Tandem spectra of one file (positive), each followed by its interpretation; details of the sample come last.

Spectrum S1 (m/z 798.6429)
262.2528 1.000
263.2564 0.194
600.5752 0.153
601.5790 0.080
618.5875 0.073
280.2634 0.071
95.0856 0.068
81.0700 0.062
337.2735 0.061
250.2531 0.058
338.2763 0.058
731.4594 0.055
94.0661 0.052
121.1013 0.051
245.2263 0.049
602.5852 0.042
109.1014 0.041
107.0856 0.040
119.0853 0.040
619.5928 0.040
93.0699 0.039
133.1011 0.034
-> Tentatively the lipid HexCer 40:2;O3 (C46H87NO9, [M+H]+). This scan alone may not settle the call. Confidence 0.55. RT = 6.7 min

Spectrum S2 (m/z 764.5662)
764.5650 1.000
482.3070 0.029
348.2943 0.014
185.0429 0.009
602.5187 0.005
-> Likely the lipid HexCer 36:2;O3 (C42H79NO9, [M+Na]+). This scan alone may not settle the call. Confidence 0.82. RT = 6.8 min

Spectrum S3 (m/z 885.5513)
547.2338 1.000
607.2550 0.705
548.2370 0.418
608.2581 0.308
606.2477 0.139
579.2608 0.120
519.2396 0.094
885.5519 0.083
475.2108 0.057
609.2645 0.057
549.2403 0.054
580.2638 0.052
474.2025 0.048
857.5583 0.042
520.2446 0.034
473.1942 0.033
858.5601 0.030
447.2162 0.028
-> Likely formula C55H72N4O6 ([M+H]+, ion C55H73N4O6+). Class: Tetrapyrroles and derivatives. Confidence 0.89. RT = 6.7 min.
Ranked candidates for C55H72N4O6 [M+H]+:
- C=CC1=C(C)C2=NC1=CC1=NC(=C(CC)C1=CO)C=c1[nH]c3c(c1C)C(=O)C(C(=O)OC)C=3C1=NC(=C2)C(C)C1CCC(=O)OCC=C(C)CCCC(C)CCCC(C)CCCC(C)C, p=0.30
- C=CC1=C(C)C2=NC1=CC1=NC(=CC3=NC4=C(C5=NC(=C2)C(C)C5CCC(=O)OCC=C(C)CCCC(C)CCCC(C)CCCC(C)C)C(O)(C(=O)OC)C(=O)C4=C3C)C(CC)=C1C, p=0.07
- C=CC1=C2C=C3N=C(C=c4[nH]c5c(c4C)C(=O)C(C(=O)OC)C=5C4=NC(=CC(=N2)C1=CO)C(C)C4CCC(=O)OCC=C(C)CCCC(C)CCCC(C)CCCC(C)C)C(CC)=C3C, p=0.04
- none of these, p=0.59

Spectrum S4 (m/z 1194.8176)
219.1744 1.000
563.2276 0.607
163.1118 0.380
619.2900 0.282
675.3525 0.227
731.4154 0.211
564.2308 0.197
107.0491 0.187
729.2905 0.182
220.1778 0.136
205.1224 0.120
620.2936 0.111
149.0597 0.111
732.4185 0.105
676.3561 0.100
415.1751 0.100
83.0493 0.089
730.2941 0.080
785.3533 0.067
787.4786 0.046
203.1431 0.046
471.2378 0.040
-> [M+NH4]+ of C73H108O12, probably Antioxidant 1010, CC(C)(C)c1cc(CCC(=O)OCC(COC(=O)CCc2cc(C(C)(C)C)c(O)c(C(C)(C)C)c2)(COC(=O)CCc2cc(C(C)(C)C)c(O)c(C(C)(C)C)c2)COC(=O)CCc2cc(C(C)(C)C)c(O)c(C(C)(C)C)c2)cc(C(C)(C)C)c1O. Confidence 0.84. RT = 6.8 min.
Ranked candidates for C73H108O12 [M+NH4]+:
- Antioxidant 1010, CC(C)(C)c1cc(CCC(=O)OCC(COC(=O)CCc2cc(C(C)(C)C)c(O)c(C(C)(C)C)c2)(COC(=O)CCc2cc(C(C)(C)C)c(O)c(C(C)(C)C)c2)COC(=O)CCc2cc(C(C)(C)C)c(O)c(C(C)(C)C)c2)cc(C(C)(C)C)c1O, p=0.84
- none of these, p=0.16

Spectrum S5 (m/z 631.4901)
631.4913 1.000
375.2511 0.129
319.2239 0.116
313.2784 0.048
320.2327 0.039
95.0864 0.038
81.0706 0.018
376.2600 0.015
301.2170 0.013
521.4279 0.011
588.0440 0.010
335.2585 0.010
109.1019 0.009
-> Tentative composition C37H68NaO6+. RT = 6.7 min

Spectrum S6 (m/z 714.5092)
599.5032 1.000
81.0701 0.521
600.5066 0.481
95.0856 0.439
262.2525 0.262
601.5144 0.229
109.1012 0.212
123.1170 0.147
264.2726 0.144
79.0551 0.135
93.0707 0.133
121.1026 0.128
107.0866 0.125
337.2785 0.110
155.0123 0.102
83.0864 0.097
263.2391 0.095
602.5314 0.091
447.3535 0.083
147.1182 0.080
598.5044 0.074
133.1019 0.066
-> Tentative composition C39H73NO8P+. Confidence 0.70. RT = 6.7 min

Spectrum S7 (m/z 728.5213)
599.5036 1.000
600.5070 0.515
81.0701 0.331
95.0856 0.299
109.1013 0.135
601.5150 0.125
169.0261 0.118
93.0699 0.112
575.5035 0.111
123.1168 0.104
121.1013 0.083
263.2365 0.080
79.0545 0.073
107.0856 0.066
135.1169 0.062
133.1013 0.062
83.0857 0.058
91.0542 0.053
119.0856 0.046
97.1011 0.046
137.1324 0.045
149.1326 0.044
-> Likely CCCCCC=CCC=CCCCCCCCC(=O)OCC(COP(=O)(O)OC)OC(=O)CCCCCCCC=CCC=CCCCCC or a close isomer (C40H71O8P, [M+NH4]+). Confidence 0.72. RT = 6.8 min.
Ranked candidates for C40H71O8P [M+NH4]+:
- CCCCCC=CCC=CCCCCCCCC(=O)OCC(COP(=O)(O)OC)OC(=O)CCCCCCCC=CCC=CCCCCC, p=0.72
- CCC=CCC=CCC=CCCCCCCCCCC(=O)OC(COC(=O)CCCCCCCC=CCCCCCC)COP(=O)(O)OC, p=0.03
- none of these, p=0.25

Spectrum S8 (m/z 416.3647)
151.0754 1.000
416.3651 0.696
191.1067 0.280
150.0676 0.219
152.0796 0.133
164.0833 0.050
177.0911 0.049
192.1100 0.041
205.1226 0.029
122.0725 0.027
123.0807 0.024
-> Tentative formulas, best first: C24H51NO2P+ (score 0.11, explains 82%). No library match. RT = 6.8 min

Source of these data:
Source: Zea mays
Acquired on: Q-Exactive
Preparation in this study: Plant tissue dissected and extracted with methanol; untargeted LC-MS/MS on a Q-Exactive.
Material: corn plant tissue
Treatment: untreated control
Extract: methanol
Project: Corn-Bacillus Interaction V
Tags: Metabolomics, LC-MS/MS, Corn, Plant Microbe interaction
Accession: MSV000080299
